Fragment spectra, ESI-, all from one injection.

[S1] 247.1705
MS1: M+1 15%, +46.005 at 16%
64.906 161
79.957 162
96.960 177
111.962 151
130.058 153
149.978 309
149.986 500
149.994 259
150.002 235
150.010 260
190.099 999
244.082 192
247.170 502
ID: Ion formula probably C16H23O2-. Some main peaks are unassigned, so the spectrum may be mixed. Observed at 9.5 min. CE 35.

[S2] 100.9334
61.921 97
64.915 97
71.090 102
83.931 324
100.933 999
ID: Likely inorganic or metal-containing ion. Estimated probability 0.65. Observed at 9.6 min. CE 35.

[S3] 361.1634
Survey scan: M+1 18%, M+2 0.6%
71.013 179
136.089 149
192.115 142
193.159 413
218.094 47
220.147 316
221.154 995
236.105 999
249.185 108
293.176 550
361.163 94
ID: [M-H+HCOONa]- of C17H26O4; best candidate, uncertain: CC(C)(C)C1=CC(O)(CCC(=O)O)C=C(C(C)(C)C)C1=O. This ion alone may not settle the call. Estimated probability 0.64. Observed at 9.6 min. CE 35.
Fragment ions: 361.163 precursor; 293.176 C17H25O4- (loss of CHNaO2); 249.185 C16H25O2-; 236.105 C13H16O4-•; 221.154 C14H21O2-; 220.147 C14H20O2-•; 193.159 C13H21O-; 192.115 C12H16O2-•; 136.089 C9H12O-•; 71.013 C3H3O2-

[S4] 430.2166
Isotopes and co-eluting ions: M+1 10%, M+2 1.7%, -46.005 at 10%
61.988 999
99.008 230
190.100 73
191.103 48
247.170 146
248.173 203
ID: Ion formula probably C21H33O9-. The selected precursor is its M+1 isotope peak. Observed at 9.4 min. CE 35.

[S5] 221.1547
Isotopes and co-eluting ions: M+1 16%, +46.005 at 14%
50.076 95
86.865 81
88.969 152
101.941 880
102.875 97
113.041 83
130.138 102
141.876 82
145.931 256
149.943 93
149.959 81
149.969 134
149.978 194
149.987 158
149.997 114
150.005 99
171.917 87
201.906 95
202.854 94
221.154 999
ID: The ion is C14H21O2-. A better scan would help confirm this. Some main peaks are unassigned, so the spectrum may be mixed. Observed at 9.6 min. CE 35.

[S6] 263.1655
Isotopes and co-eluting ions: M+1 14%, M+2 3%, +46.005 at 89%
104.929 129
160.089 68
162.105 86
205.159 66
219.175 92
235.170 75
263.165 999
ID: Likely formula C16H24O3 ([M-H]-, ion C16H23O3-). Estimated probability 0.95. Observed at 9.7 min. CE 35.
Structure candidates for C16H24O3 [M-H]-, most likely first: 2-(3,5-ditert-butyl-4-hydroxyphenyl)acetic acid, CC(C)(C)c1cc(CC(=O)O)cc(C(C)(C)C)c1O (0.19); (3,5-ditert-butylphenyl)methyl hydrogen carbonate, CC(C)(C)c1cc(COC(=O)O)cc(C(C)(C)C)c1 (0.03); none of these (0.78)
Fragment ions: 263.165 precursor; 235.170 C15H23O2- (loss of CO); 219.175 C15H23O- (loss of CO2); 205.159 C14H21O- (loss of C2H2O2); 162.105 C11H14O-•; 160.089 C11H12O-•

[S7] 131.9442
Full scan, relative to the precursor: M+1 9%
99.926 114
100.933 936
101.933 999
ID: Likely inorganic or metal-containing ion. Estimated probability 0.80. Observed at 9.7 min. CE 35.

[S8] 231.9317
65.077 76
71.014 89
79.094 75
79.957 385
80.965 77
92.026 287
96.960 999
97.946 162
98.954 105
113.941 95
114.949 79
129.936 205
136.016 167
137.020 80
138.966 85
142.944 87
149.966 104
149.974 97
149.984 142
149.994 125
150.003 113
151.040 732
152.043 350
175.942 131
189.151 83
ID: Likely inorganic or metal-containing ion. A better scan would help confirm this. Estimated probability 0.78. The spectrum may be mixed. Observed at 9.5 min. CE 35.

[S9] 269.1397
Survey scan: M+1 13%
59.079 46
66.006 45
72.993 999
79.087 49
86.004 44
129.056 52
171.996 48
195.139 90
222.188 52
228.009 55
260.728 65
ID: The ion is C14H21O5-. A better scan would help confirm this. Estimated probability 0.93. Observed at 9.4 min. CE 35.
Fragment ions: 195.139 C12H19O2- (loss of C2H2O3); 129.056 C6H9O3-; 72.993 C2HO3-

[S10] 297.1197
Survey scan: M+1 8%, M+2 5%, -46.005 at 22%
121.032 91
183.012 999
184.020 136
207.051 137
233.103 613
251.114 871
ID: Neutral losses: CH2O2 to 251.114, CH2O2 + H2O to 233.103. Observed at 9.5 min. CE 35.

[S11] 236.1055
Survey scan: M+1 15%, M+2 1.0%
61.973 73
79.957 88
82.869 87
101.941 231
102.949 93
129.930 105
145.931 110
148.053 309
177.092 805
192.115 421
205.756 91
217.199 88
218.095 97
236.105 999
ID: Neutral losses: H2O to 218.095, CO2 to 192.115. Formula candidates: C9H19NO4P-, score 0.34. Observed at 9.6 min. CE 35.

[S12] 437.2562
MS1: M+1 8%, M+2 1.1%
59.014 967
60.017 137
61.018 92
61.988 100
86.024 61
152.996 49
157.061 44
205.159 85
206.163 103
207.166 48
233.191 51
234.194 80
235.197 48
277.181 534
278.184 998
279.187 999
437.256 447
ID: No annotation. Observed at 9.8 min. CE 35.

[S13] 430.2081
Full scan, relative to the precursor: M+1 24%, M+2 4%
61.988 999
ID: Ion formula probably C20H32NO9-. A better scan would help confirm this. Estimated probability 0.70. Observed at 9.5 min. CE 35.

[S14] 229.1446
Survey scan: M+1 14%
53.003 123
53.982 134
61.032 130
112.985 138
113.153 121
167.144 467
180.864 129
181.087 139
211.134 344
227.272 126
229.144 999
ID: [M-H]- of C12H22O4; a weak lead is Dodecanedioic acid, O=C(O)CCCCCCCCCCC(=O)O or something close to it. Estimated probability 0.53. Observed at 9.4 min. CE 35.
Structure candidates for C12H22O4 [M-H]-, most likely first: Dodecanedioic acid, O=C(O)CCCCCCCCCCC(=O)O (0.53); none of these (0.47)
Fragment ions: 229.144 precursor; 211.134 C12H19O3- (loss of H2O); 181.087 C10H13O3- (loss of C2H8O); 167.144 C11H19O- (loss of CH2O3); 53.003 C3HO-

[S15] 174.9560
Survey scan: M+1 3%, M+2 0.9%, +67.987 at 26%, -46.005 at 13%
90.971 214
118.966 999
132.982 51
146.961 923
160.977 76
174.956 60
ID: Probably not a sample metabolite as such: calcium adduct ion, CaC3H3O6-. Estimated probability 0.89. Observed at 9.6 min. CE 35.

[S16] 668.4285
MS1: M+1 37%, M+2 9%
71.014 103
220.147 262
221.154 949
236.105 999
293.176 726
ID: Formula candidates: C36H63NO8P-, score 0.56; C38H58N3O7-, score 0.13. Top candidate: [M-H]- of C36H64NO8P. Assuming C36H63NO8P-: assigned ions: 293.176 C17H25O4-, 236.105 C9H19NO4P-, 221.154 C14H21O2-, 71.014 C3H3O2-. Observed at 9.6 min. CE 35.

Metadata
Source: Homo sapiens
MS platform: Thermo Fusion Tribrid Orbitrap
Study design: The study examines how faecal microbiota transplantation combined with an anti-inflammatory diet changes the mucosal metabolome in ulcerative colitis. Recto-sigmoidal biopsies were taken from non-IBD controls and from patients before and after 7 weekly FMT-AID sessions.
Run details: treatment: none (non-IBD control); clinical group: non-IBD control; material: colon biopsy; chromatography: Reversed phase; ACQUITY UPLC CSH C18 (100 x 1 mm, 1.7 um); factor: Control
Dataset: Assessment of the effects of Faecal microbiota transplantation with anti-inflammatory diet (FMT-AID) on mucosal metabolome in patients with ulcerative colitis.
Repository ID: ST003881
